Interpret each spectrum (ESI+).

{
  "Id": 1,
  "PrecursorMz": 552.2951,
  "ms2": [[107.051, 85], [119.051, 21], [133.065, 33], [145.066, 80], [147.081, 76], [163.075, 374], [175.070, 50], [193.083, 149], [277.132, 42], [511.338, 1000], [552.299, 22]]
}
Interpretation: Best ion formula, uncertain: C32H42NO7+. A better scan would help confirm this. Much of the strong signal is not assigned to this ion. tR 6.3 min.

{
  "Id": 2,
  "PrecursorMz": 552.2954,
  "ms2": [[107.050, 419, "C7H7O+"], [117.092, 127, "C6H13O2+"], [121.065, 106, "C8H9O+"], [133.065, 375, "C9H9O+"], [145.067, 594], [147.081, 209, "C10H11O+"], [159.082, 200, "C11H11O+"], [163.075, 1000, "C10H11O2+"], [177.092, 209, "C11H13O2+"], [189.089, 217], [207.109, 132], [251.108, 161, "C17H15O2+"], [269.124, 200], [277.122, 229, "C19H17O2+"], [325.143, 165, "C20H21O4+"], [343.166, 160, "C24H23O2+"], [511.345, 253], [552.293, 191, "C32H42NO7+ precursor"]]
}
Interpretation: Best ion formula, uncertain: C32H42NO7+. A better scan would help confirm this. Confidence 0.78. tR 6.4 min.

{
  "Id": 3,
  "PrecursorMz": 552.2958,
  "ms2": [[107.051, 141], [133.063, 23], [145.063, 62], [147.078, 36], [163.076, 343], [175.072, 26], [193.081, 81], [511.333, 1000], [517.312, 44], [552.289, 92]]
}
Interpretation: Best ion formula, uncertain: C32H42NO7+. A better scan would help confirm this. Much of the strong signal is not assigned to this ion. tR 6.3 min.

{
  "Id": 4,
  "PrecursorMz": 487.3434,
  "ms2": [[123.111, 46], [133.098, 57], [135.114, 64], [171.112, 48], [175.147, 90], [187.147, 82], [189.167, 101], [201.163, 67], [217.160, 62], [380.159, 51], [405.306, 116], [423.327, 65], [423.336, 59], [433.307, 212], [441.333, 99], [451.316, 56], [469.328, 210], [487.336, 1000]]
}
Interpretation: Precursor loses CH2O2 + H2O to 423.327. No formula scored well. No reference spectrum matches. tR 6.5 min.

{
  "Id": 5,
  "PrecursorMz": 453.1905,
  "ms2": [[80.050, 226], [147.045, 181, "C9H7O2+"], [151.039, 507, "C8H7O3+"], [163.075, 118, "C10H11O2+"], [175.037, 122], [203.103, 148], [205.080, 99], [217.055, 169], [223.100, 361], [231.068, 385], [233.083, 772, "C13H13O4+"], [261.084, 372], [367.101, 176], [379.117, 782, "C22H19O6+ (loss of C4H10O)"], [385.127, 293, "C21H21O7+ (loss of C5H8)"], [435.163, 96], [435.182, 719, "C26H27O6+ (loss of H2O)"], [453.195, 1000, "C26H29O7+ precursor"]]
}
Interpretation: Likely formula C26H28O7 ([M+H]+, ion C26H29O7+). A better scan would help confirm this. Confidence 0.70. tR 6.4 min.

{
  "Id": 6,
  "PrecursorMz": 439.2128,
  "ms2": [[93.071, 296, "C7H9+"], [105.033, 157, "C7H5O+"], [108.053, 159], [163.074, 196, "C10H11O2+"], [171.076, 468], [174.066, 505], [189.089, 491, "C12H13O2+"], [207.101, 809, "C12H15O3+"], [221.116, 532, "C13H17O3+"], [221.135, 342], [231.100, 233, "C14H15O3+"], [232.082, 234], [261.095, 165], [365.122, 927], [383.152, 1000, "C22H23O6+ (loss of C4H8)"], [421.192, 210], [421.211, 629], [439.213, 268, "C26H31O6+ precursor"]]
}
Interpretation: Best ion formula, uncertain: C26H31O6+. Confidence 0.57. tR 6.3 min.
Candidates for C26H30O6 [M+H]+, with the chance of each: COc1c(CC=C(C)C)c(O)cc2c1CC(C1=CC(=O)C(=O)C(CC=C(C)C)=C1O)CO2: 0.10 | other: 0.90

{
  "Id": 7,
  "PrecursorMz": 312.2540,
  "ms2": [[57.071, 198, "C4H9+"], [67.055, 172, "C5H7+"], [79.054, 203, "C6H7+"], [81.070, 284, "C6H9+"], [89.060, 149], [91.055, 1000, "C7H7+"], [93.068, 271], [95.086, 222, "C7H11+"], [105.072, 180], [107.084, 182], [109.099, 257], [111.080, 148, "C7H11O+"], [119.087, 191, "C9H11+"], [161.135, 178], [175.146, 232], [212.229, 204], [249.230, 277], [277.215, 552, "C18H29O2+ (loss of H2O + NH3)"]]
}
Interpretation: Best ion formula, uncertain: C18H34NO3+. Confidence 0.82. tR 6.3 min.

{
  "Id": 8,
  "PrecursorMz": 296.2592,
  "ms2": [[67.054, 493, "C5H7+"], [77.039, 420, "C6H5+"], [79.055, 487, "C6H7+"], [81.069, 557, "C6H9+"], [83.085, 421, "C6H11+"], [89.061, 283], [91.054, 677, "C7H7+"], [93.070, 853, "C7H9+"], [95.087, 1000], [107.091, 312], [109.102, 612, "C8H13+"], [119.083, 347], [121.100, 430], [135.116, 413, "C10H15+"], [149.026, 325], [248.987, 391], [279.230, 534, "C18H31O2+ (loss of NH3)"], [281.052, 357]]
}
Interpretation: Ion formula C18H34NO2+; adduct and structure open. Confidence 0.98. tR 6.6 min.

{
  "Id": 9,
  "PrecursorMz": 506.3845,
  "ms2": [[119.085, 230, "C9H11+"], [131.086, 140, "C10H11+"], [133.100, 150, "C10H13+"], [147.116, 217, "C11H15+"], [159.116, 225, "C12H15+"], [161.132, 288, "C12H17+"], [187.145, 489], [189.161, 190], [201.164, 1000, "C15H21+"], [205.159, 894, "C14H21O+"], [247.173, 218], [407.326, 654], [407.361, 196], [425.342, 384, "C29H45O2+ (loss of CH7NO3)"], [435.324, 136, "C30H43O2+ (loss of H9NO3)"], [453.330, 604], [453.351, 173], [471.348, 459, "C30H47O4+ (loss of H2O + NH3)"]]
}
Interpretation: [M+NH4]+ of C30H48O5; probably euscaphic acid, CC1CCC2(C(=O)O)CCC3(C)C(=CCC4C5(C)CC(O)C(O)C(C)(C)C5CCC43C)C2C1(C)O or a near isomer. Class: Prenol lipids. Confidence 0.74. tR 6.3 min.
Candidates for C30H48O5 [M+NH4]+, with the chance of each: euscaphic acid, CC1CCC2(C(=O)O)CCC3(C)C(=CCC4C5(C)CC(O)C(O)C(C)(C)C5CCC43C)C2C1(C)O: 0.09 | arjunic acid, CC1(C)CCC2(C(=O)O)CCC3(C)C(=CCC4C5(C)CC(O)C(O)C(C)(C)C5CCC43C)C2C1O: 0.05 | other: 0.86

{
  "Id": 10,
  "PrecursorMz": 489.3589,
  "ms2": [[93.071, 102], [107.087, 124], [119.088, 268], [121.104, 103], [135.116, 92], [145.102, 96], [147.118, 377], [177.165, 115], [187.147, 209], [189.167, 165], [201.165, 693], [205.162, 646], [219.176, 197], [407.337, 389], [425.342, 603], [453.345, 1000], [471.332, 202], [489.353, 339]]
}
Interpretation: Ion formula C30H49O5+; adduct and structure open. tR 6.3 min.

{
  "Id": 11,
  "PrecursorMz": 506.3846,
  "ms2": [[105.067, 172], [147.120, 162], [159.118, 169, "C12H15+"], [161.133, 255, "C12H17+"], [177.160, 167], [187.147, 263, "C14H19+"], [189.163, 265, "C14H21+"], [201.160, 638], [203.178, 190, "C15H23+"], [205.159, 693, "C14H21O+"], [207.174, 145, "C14H23O+"], [389.318, 264, "C29H41+"], [407.325, 490], [407.345, 421], [425.338, 1000, "C29H45O2+ (loss of CH7NO3)"], [453.328, 214], [471.344, 218, "C30H47O4+ (loss of H2O + NH3)"], [489.342, 148]]
}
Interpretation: [M+NH4]+ of C30H48O5; probably euscaphic acid, CC1CCC2(C(=O)O)CCC3(C)C(=CCC4C5(C)CC(O)C(O)C(C)(C)C5CCC43C)C2C1(C)O or a near isomer. Class: Prenol lipids. A better scan would help confirm this. Confidence 0.71. tR 6.3 min.
Candidates for C30H48O5 [M+NH4]+, with the chance of each: euscaphic acid, CC1CCC2(C(=O)O)CCC3(C)C(=CCC4C5(C)CC(O)C(O)C(C)(C)C5CCC43C)C2C1(C)O: 0.08 | arjunic acid, CC1(C)CCC2(C(=O)O)CCC3(C)C(=CCC4C5(C)CC(O)C(O)C(C)(C)C5CCC43C)C2C1O: 0.04 | other: 0.88

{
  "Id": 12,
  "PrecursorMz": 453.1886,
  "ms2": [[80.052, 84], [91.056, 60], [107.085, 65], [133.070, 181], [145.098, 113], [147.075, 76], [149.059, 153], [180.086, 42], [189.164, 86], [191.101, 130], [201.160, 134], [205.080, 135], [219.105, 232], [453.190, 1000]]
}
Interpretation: Best ion formula, uncertain: C26H29O7+. This ion alone may not settle the call. tR 6.3 min.

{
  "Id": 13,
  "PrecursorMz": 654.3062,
  "ms2": [[105.066, 189], [107.050, 382, "C7H7O+"], [133.065, 142, "C9H9O+"], [145.065, 415, "C10H9O+"], [149.058, 90], [159.085, 93], [163.073, 1000], [189.090, 237, "C12H13O2+"], [207.099, 35], [264.128, 80], [277.123, 164, "C19H17O2+"], [325.146, 399], [333.141, 45], [469.181, 160, "C26H29O8+"], [619.270, 551, "C39H39O7+ (loss of H2O + NH3)"], [637.351, 186]]
}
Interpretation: Ion formula C39H44NO8+; adduct and structure open. A better scan would help confirm this. Confidence 0.93. tR 6.4 min.

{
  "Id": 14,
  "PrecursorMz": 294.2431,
  "ms2": [[67.056, 776], [79.057, 737], [81.071, 733, "C6H9+"], [91.056, 557], [93.070, 1000, "C7H9+"], [107.086, 664, "C8H11+"], [109.104, 749], [119.085, 343, "C9H11+"], [121.101, 419, "C9H13+"], [135.117, 530, "C10H15+"], [151.112, 533, "C10H15O+"], [161.098, 409, "C11H13O+"], [161.134, 400, "C12H17+"], [179.143, 559, "C12H19O+"], [221.119, 655], [259.204, 410, "C18H27O+ (loss of H2O + NH3)"], [277.217, 760, "C18H29O2+ (loss of NH3)"], [294.242, 361, "C18H32NO2+ precursor"]]
}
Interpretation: Best ion formula, uncertain: C18H32NO2+. Confidence 0.83. tR 6.6 min.

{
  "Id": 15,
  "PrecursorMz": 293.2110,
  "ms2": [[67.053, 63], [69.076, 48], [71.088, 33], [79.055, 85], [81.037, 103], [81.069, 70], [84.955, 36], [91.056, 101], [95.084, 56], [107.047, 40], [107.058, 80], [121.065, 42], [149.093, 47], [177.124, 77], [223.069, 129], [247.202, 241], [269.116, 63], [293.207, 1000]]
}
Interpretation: Small ions: 79.055 C6H7+. No formula scored well. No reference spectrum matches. tR 6.3 min.

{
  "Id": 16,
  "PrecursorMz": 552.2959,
  "ms2": [[105.069, 83, "C8H9+"], [107.049, 463, "C7H7O+"], [121.065, 95, "C8H9O+"], [133.065, 192, "C9H9O+"], [145.065, 685, "C10H9O+"], [147.081, 126, "C10H11O+"], [163.074, 1000, "C10H11O2+"], [177.092, 313, "C11H13O2+"], [193.082, 176], [251.104, 146], [267.164, 94], [277.119, 240], [295.138, 99], [307.146, 121], [311.121, 81], [325.137, 187], [343.152, 107, "C20H23O5+"], [511.338, 339]]
}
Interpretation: Likely formula C32H38O7 ([M+NH4]+, ion C32H42NO7+). Confidence 0.72. tR 6.4 min.

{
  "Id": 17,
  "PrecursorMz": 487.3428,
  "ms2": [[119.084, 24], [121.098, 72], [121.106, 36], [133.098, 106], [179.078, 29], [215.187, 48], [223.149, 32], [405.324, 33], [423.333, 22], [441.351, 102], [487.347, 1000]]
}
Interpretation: Ion formula C30H47O5+; adduct and structure open. A better scan would help confirm this. tR 6.5 min.

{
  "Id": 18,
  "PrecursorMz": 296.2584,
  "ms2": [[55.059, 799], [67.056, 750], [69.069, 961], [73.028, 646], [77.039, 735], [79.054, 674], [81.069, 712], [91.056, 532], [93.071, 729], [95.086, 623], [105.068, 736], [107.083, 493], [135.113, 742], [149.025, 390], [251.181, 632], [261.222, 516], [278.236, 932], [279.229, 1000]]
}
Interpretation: Best ion formula, uncertain: C18H34NO2+. tR 6.3 min.

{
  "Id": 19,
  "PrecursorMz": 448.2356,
  "ms2": [[69.032, 57, "C4H5O+"], [79.052, 46], [91.063, 66], [105.068, 53], [107.084, 36], [119.086, 113, "C9H11+"], [129.053, 39], [133.065, 1000, "C9H9O+"], [151.078, 64], [279.118, 87], [297.129, 193], [431.192, 36]]
}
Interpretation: Likely formula C24H30O7 ([M+NH4]+, ion C24H34NO7+). Class: Benzene and substituted derivatives. Confidence 0.88. tR 6.3 min.

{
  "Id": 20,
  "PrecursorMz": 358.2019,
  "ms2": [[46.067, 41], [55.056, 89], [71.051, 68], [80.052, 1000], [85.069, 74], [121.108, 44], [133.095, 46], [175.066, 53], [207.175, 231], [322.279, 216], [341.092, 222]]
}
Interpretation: Best ion formula, uncertain: C21H28NO4+. Much of the strong signal is not assigned to this ion. tR 6.3 min.

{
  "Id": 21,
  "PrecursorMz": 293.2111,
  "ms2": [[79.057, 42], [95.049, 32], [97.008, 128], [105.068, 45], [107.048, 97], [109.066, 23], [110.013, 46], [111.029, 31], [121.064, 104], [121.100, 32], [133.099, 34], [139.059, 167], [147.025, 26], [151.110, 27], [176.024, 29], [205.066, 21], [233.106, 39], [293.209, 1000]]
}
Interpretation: Best ion formula, uncertain: C18H29O3+. A better scan would help confirm this. tR 6.6 min.

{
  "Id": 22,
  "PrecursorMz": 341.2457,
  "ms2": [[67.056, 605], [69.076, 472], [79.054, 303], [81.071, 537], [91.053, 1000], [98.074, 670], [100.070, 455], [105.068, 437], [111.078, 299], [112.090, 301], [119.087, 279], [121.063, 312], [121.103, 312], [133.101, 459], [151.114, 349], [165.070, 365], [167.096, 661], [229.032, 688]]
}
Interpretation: Small ions: 121.103 C9H13+, 119.087 C9H11+, 81.071 C6H9+, 79.054 C6H7+. No formula scored well. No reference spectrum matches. tR 6.6 min.

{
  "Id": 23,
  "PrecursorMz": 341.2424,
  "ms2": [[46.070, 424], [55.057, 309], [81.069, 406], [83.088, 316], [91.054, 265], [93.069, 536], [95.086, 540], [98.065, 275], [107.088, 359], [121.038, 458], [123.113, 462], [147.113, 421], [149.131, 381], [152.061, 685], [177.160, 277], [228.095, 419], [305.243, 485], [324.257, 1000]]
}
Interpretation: Small ions: 95.086 C7H11+. No formula scored well. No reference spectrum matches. tR 6.5 min.

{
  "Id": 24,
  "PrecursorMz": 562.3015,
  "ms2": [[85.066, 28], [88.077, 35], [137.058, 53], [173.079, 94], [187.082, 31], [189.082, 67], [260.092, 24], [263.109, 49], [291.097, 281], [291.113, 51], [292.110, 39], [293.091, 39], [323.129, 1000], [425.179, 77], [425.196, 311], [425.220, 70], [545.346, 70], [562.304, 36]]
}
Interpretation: Best ion formula, uncertain: C30H44NO9+. Much of the strong signal is not assigned to this ion. tR 6.3 min.

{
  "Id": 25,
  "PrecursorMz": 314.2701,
  "ms2": [[57.072, 370], [67.055, 366, "C5H7+"], [71.085, 275, "C5H11+"], [79.055, 270, "C6H7+"], [81.072, 323], [93.070, 324, "C7H9+"], [95.085, 319, "C7H11+"], [107.085, 260, "C8H11+"], [109.099, 295], [121.100, 312, "C9H13+"], [135.116, 240, "C10H15+"], [149.089, 240], [155.141, 380], [233.227, 499, "C17H29+ (loss of CH7NO3)"], [251.242, 623], [261.224, 688], [279.233, 1000, "C18H31O2+ (loss of H2O + NH3)"], [296.258, 451, "C18H34NO2+ (loss of H2O)"]]
}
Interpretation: Likely formula C18H35NO3 ([M+H]+, ion C18H36NO3+). Confidence 0.84. tR 6.6 min.

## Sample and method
Source given for the study: unidentified soil organisms
Mass spectrometer: TripleTOF 5600
Run details: material: soil; method: positive mode, TripleTOF 5600
Data set: Nitrogen deposition soil samples
Tags: untargeted soil metabolomics
